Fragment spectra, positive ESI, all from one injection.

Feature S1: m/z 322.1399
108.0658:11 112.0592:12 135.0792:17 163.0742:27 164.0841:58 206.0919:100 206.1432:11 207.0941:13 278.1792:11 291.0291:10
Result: Likely formula C15H19N3O5 ([M+H]+, ion C15H20N3O5+). Confidence 0.80. RT = 1.1 min.
Peaks: 108.0658: C3H10NO3+ | 206.0919: C10H12N3O2+

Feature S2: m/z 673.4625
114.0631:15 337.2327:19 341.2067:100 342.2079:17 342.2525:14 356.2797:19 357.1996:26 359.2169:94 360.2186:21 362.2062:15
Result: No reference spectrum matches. Formula: undetermined. RT = 6.0 min

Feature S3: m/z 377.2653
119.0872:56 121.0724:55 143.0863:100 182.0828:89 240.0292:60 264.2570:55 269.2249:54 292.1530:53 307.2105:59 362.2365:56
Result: Ion formula probably C23H37O4+. This scan alone may not settle the call. Much of the strong signal is not assigned to this ion. RT = 8.1 min

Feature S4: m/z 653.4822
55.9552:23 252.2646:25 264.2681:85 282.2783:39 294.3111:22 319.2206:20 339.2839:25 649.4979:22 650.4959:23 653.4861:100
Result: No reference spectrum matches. Formula: undetermined. RT = 10.7 min

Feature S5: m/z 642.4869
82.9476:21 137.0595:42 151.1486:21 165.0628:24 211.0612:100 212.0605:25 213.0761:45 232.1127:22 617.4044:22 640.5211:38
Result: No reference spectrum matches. Formula: undetermined. By mass alone: 151.1486 C11H19+. RT = 11.3 min

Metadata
Study organism: Homo sapiens
Mass spectrometer: maXis
Preparation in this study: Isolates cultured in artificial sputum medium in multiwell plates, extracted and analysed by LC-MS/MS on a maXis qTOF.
Material: culture
Medium: artificial sputum medium
Project: CF Strains ASM Media
